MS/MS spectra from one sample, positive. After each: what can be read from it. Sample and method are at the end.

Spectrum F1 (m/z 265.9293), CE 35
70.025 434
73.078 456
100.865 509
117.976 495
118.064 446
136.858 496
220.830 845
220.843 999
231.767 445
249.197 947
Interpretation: Reads as inorganic or metal-containing ion. (p = 0.65). Eluted at 599 s.

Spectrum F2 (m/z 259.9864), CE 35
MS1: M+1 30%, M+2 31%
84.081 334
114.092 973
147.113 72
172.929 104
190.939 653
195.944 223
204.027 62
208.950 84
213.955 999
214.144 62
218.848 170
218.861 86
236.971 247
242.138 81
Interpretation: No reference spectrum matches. No formula scored well. Eluted at 605 s.

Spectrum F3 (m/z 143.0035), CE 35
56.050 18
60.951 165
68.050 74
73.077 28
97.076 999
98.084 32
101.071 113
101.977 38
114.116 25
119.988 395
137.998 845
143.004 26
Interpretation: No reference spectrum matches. No formula scored well. The spectrum may be mixed. Eluted at 608 s.

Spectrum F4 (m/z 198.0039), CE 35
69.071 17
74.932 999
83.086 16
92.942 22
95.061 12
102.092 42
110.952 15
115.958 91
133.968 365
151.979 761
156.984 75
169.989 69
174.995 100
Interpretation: Reads as inorganic or metal-containing ion. (p = 0.65) The spectrum may be mixed. Eluted at 610 s.

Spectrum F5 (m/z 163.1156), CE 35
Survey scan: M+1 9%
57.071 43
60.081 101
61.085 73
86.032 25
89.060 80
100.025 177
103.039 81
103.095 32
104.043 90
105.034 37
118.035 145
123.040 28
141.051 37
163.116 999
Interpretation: Ion formula C7H16NO3+; adduct and structure open. The selected precursor is its M+1 isotope peak. Eluted at 611 s.

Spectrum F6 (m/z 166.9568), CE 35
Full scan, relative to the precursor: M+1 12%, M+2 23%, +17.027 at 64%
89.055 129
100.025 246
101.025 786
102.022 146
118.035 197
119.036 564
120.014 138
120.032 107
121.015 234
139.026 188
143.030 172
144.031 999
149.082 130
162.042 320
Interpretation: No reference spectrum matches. No formula scored well. Eluted at 613 s.

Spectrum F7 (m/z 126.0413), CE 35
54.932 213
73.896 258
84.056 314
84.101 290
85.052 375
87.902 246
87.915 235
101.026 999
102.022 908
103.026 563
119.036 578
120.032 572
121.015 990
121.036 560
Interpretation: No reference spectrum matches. No formula scored well. Eluted at 614 s.

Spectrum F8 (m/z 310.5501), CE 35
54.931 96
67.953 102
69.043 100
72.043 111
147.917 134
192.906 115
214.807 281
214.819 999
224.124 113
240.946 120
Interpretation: Reads as inorganic or metal-containing ion. (p = 0.65). Eluted at 620 s.

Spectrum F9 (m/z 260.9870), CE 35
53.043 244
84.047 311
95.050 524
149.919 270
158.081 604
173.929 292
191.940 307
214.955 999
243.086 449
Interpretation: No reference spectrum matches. No formula scored well. Eluted at 649 s.

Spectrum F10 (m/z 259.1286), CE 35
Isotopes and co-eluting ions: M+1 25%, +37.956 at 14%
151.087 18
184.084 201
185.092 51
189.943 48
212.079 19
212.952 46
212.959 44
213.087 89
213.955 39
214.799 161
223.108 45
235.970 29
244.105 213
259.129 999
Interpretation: Ion C11H19N2O5+, likely [M+H]+ of C11H18N2O5; structure open. A better scan would help confirm this. (p = 0.93). Eluted at 659 s.
Peak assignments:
151.087 = C8H11N2O+
184.084 = C8H12N2O3+•
185.092 = C8H13N2O3+
213.087 = C9H13N2O4+
223.108 = C11H15N2O3+
244.105 = C10H16N2O5+•
259.129 = precursor
Structure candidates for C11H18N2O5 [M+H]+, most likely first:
aplysiapalythine C, CN=C1CC(O)(CO)CC(NCC(=O)O)=C1OC: 0.26
COC1=C(NC=C(O)CO)CC(O)(CO)CC1=N (in silico): 0.06
something else: 0.68

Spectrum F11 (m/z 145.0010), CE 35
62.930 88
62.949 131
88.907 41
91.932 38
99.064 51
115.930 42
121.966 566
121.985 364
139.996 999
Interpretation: Reads as inorganic or metal-containing ion. (p = 0.80) The spectrum may be mixed. Eluted at 660 s.

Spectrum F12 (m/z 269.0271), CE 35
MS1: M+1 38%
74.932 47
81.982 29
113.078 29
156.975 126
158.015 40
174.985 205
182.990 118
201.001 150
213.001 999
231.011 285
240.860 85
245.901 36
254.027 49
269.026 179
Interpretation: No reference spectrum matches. No formula scored well. Eluted at 664 s.

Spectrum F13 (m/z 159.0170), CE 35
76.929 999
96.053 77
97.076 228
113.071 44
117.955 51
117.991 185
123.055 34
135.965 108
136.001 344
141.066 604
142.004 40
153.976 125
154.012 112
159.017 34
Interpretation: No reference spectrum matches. No formula scored well. The spectrum may be mixed. Eluted at 668 s.

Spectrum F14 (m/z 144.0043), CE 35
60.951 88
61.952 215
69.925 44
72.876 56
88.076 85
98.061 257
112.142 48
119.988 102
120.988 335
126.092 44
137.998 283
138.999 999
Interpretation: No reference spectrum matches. No formula scored well. The spectrum may be mixed. Eluted at 669 s.

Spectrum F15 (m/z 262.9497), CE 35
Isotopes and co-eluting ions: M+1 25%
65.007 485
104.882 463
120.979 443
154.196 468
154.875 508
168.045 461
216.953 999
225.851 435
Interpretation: Reads as inorganic or metal-containing ion. (p = 0.65). Eluted at 672 s.

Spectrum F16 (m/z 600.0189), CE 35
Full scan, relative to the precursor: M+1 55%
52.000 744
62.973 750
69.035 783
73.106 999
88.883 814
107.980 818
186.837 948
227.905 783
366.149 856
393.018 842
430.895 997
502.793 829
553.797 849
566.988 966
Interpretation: Reads as inorganic or metal-containing ion. (p = 0.65). Eluted at 678 s.

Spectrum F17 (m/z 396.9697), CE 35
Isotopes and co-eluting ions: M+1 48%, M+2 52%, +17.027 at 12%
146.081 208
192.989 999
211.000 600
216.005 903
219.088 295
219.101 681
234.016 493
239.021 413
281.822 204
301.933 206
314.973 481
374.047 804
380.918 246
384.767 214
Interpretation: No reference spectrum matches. No formula scored well. By mass alone: 146.081 C6H12NO3+. Eluted at 686 s.

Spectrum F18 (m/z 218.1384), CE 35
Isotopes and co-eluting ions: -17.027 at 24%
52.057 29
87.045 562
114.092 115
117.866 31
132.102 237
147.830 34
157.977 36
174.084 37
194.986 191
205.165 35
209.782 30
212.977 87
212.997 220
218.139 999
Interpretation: Ion formula C10H20NO4+; adduct and structure open. A better scan would help confirm this. (p = 0.97). Eluted at 687 s.
Peak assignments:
87.045 = C4H7O2+
114.092 = C6H12NO+
132.102 = C6H14NO2+
218.139 = precursor

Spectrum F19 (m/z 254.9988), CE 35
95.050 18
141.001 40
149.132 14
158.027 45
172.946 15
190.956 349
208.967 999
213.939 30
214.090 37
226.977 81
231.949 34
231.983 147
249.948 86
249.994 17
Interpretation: Reads as inorganic or metal-containing ion. (p = 0.80). Eluted at 700 s.

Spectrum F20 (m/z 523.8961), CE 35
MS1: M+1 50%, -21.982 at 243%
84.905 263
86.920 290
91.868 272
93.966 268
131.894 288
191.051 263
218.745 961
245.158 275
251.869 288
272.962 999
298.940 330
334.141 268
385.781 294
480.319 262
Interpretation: Reads as inorganic or metal-containing ion. (p = 0.65). Eluted at 701 s.

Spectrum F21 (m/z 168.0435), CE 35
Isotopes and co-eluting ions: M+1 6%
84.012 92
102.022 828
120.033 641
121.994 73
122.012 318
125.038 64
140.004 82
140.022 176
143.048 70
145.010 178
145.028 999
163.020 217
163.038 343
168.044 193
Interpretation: Ion formula C3H10N3O3S+; adduct and structure open. A better scan would help confirm this. Much of the strong signal is not assigned to this ion. Eluted at 718 s.

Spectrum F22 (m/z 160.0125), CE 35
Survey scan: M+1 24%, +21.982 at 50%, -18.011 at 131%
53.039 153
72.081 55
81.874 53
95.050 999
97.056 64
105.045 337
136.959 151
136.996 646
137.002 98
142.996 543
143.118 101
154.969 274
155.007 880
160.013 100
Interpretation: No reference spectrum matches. No formula scored well. Eluted at 769 s.

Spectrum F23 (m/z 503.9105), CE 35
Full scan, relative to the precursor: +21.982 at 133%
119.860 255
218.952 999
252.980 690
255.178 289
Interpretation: Reads as inorganic or metal-containing ion. (p = 0.65). Eluted at 780 s.

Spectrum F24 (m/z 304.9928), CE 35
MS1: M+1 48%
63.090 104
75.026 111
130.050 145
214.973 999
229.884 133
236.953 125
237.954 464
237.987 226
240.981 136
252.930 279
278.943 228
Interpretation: Reads as inorganic or metal-containing ion. (p = 0.65). Eluted at 782 s.

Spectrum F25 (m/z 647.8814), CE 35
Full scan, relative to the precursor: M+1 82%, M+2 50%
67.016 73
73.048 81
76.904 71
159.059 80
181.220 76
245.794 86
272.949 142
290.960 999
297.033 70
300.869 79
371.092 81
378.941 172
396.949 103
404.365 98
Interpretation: Reads as inorganic or metal-containing ion. (p = 0.80). Eluted at 791 s.

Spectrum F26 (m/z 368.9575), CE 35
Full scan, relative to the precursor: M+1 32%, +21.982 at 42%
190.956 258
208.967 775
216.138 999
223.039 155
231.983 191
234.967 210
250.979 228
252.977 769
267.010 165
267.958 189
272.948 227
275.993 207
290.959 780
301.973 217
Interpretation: Reads as inorganic or metal-containing ion. (p = 0.65). Eluted at 795 s.

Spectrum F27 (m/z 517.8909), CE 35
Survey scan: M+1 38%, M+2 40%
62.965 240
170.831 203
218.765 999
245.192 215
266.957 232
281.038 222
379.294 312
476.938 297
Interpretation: Reads as inorganic or metal-containing ion. (p = 0.65). Eluted at 817 s.

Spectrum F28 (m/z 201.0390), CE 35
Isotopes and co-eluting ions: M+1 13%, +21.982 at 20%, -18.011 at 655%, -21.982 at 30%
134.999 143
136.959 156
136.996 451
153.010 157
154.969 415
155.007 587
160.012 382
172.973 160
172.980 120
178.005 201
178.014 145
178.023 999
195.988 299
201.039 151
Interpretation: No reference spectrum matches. No formula scored well. Eluted at 826 s.

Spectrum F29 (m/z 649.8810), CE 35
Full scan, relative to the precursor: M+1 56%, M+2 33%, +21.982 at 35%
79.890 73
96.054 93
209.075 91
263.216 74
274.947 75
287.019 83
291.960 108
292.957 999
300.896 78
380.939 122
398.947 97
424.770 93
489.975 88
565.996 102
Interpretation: Reads as inorganic or metal-containing ion. (p = 0.65). Eluted at 835 s.

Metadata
MS platform: Q Exactive
Sample: method: HILIC positive mode DDA; run type: pooled QC; chromatography: HILIC; SeQuant ZIC- pHILIC (150 x 2.1mm,5um); material: Marine particulate matter
Study: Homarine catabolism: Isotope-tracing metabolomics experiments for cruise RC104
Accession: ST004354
